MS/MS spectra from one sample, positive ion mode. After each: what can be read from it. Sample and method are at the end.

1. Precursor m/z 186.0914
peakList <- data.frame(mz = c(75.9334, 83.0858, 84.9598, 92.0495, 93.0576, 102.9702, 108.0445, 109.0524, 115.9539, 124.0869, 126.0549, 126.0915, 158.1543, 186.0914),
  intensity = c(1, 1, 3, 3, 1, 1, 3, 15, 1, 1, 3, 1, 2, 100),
  ann = c(NA, NA, NA, "C6H6N+ (loss of C6H6O)", NA, NA, "C6H6NO+ (loss of C6H6)", "C6H7NO+•", NA, NA, NA, NA, NA, "precursor"))
Annotation: Tentatively 4-Hydroxydiphenylamine, Oc1ccc(Nc2ccccc2)cc1 or a related isomer (C12H11NO, [M+H]+). Estimated probability 0.60. It comes off at 235 s.
Possible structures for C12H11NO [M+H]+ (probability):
- 4-Hydroxydiphenylamine, Oc1ccc(Nc2ccccc2)cc1 39%
- 3-hydroxydiphenylamine, Oc1cccc(Nc2ccccc2)c1 11%
- none of these 50%

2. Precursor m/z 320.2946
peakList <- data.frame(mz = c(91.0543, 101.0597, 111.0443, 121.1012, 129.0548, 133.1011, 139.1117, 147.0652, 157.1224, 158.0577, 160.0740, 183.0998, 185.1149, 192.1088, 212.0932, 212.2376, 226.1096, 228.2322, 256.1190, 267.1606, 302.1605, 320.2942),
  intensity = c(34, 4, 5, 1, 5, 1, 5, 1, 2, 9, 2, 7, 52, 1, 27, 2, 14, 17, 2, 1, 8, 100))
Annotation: The ion is C21H38NO+. A better scan would help confirm this. It comes off at 236 s.

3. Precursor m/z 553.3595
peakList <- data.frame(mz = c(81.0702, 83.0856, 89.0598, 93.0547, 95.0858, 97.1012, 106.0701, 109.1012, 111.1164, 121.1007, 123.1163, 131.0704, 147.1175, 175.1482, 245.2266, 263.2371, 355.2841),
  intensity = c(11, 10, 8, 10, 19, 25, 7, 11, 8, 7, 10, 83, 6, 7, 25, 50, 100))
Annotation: Tentative formulas, best first: C27H53O11+ 0.54; C28H49N4O7+ 0.09. If right, neutral C27H52O11, [M+H]+. Assuming C27H53O11+: fragment formulas: 355.2841 C21H39O4+, 263.2371 C18H31O+, 245.2266 C18H29+, 175.1482 C13H19+, 147.1175 C11H15+, 131.0704 C6H11O3+, 123.1163 C9H15+, 121.1007 C9H13+, 111.1164 C8H15+, 109.1012 C8H13+, 97.1012 C7H13+, 95.0858 C7H11+, 93.0547 C3H9O3+, 89.0598 C4H9O2+, 83.0856 C6H11+, 81.0702 C6H9+. It comes off at 238 s.

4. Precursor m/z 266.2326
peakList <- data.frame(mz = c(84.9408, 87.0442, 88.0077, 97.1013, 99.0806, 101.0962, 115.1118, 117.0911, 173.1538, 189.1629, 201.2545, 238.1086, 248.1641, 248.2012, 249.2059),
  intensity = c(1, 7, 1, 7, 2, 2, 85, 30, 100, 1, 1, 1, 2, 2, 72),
  ann = c(NA, "C4H7O2+", NA, "C7H13+", NA, NA, "C7H15O+ from *C(C)COCCCC", "C6H13O2+ from *CC(C)OCC(C)O", "C10H21O2+ from *C(C)COC(C)COCCCC", NA, NA, NA, NA, NA, "C13H29O4+ (loss of NH3)"))
Annotation: [M+NH4]+ of C13H28O4, probably Tri(propylene glycol) butyl ether, CCCCOCC(C)OCC(C)OCC(C)O. Likely class: Organooxygen compounds. Estimated probability 0.71. It comes off at 240 s.
Possible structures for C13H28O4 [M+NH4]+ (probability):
- Tri(propylene glycol) butyl ether, CCCCOCC(C)OCC(C)OCC(C)O 71%
- 3-[3-(3-butoxypropoxy)propoxy]propan-1-ol, CCCCOCCCOCCCOCCCO 8%
- none of these 21%

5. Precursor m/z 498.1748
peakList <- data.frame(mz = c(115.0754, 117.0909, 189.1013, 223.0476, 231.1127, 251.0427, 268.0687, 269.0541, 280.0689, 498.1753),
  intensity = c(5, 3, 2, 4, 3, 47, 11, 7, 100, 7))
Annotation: No annotation. It comes off at 240 s.

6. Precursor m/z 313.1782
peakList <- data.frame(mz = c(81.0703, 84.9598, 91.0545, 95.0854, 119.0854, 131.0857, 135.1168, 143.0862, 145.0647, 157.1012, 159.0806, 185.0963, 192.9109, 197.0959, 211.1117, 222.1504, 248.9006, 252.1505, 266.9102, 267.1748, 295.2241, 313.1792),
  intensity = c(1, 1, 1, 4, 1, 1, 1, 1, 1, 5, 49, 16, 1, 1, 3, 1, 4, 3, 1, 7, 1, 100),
  ann = c(NA, NA, NA, "C7H11+", NA, NA, NA, NA, NA, "C12H13+", "C11H11O+", "C13H13O+", NA, NA, "C15H15O+", NA, NA, NA, NA, "C19H23O+ (loss of CH2O2)", NA, "precursor"))
Annotation: Ion C20H25O3+, likely [M+H]+ of C20H24O3; structure open. Likely class: Prenol lipids. Estimated probability 0.80. It comes off at 240 s.
Possible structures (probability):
- C=C(C)c1ccc2c(c1)C(=O)CC1C(C)(C(=O)O)CCCC21C as [M+H]+ (in silico) 9%
- 15-Hydroxy-7-oxodehydroabietic acid, CC(C)(O)c1ccc2c(c1)C(=O)CC1C(C)(C(=O)O)CCCC21C as [M+H-H2O]+ 8%
- none of these 83%

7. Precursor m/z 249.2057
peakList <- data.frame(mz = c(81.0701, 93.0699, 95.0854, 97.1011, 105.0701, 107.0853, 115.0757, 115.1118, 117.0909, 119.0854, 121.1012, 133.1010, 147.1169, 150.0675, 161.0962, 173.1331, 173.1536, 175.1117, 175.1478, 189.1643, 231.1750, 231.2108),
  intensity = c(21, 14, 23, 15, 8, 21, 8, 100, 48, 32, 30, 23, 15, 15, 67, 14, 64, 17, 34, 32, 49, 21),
  ann = c("C6H9+", "C7H9+", "C7H11+", "C7H13+", "C8H9+", "C8H11+", "C6H11O2+", "C7H15O+", "C6H13O2+", "C9H11+", "C9H13+", "C10H13+", "C11H15+", NA, NA, NA, "C10H21O2+ (loss of C3H8O2)", NA, NA, NA, NA, NA))
Annotation: Ion C13H29O4+, likely [M+H]+ of C13H28O4; structure open. Likely class: Organooxygen compounds. Estimated probability 0.89. It comes off at 241 s.

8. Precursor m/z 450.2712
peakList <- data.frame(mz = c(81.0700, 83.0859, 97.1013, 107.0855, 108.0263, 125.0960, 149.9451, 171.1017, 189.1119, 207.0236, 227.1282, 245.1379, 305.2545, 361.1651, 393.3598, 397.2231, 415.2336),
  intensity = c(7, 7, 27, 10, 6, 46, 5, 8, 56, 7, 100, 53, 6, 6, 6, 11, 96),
  ann = c("C6H9+", "C6H11+", "C7H13+", "C8H11+", NA, "C8H13O+", NA, "C9H15O3+", "C9H17O4+", NA, "C12H19O4+", "C12H21O5+", NA, NA, NA, "C21H33O7+ (loss of 2 H2O + NH3)", "C21H35O8+ (loss of H2O + NH3)"))
Annotation: Tentative composition C21H40NO9+. It comes off at 241 s.

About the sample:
Organism: Amycolatopsis
Instrument: Q-Exactive
Preparation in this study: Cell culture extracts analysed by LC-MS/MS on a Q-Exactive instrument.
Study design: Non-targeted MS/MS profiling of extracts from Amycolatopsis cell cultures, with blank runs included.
Material: cell culture extract
Method: Q-Exactive LC-MS/MS
Title: Amycolatopsis Extracts
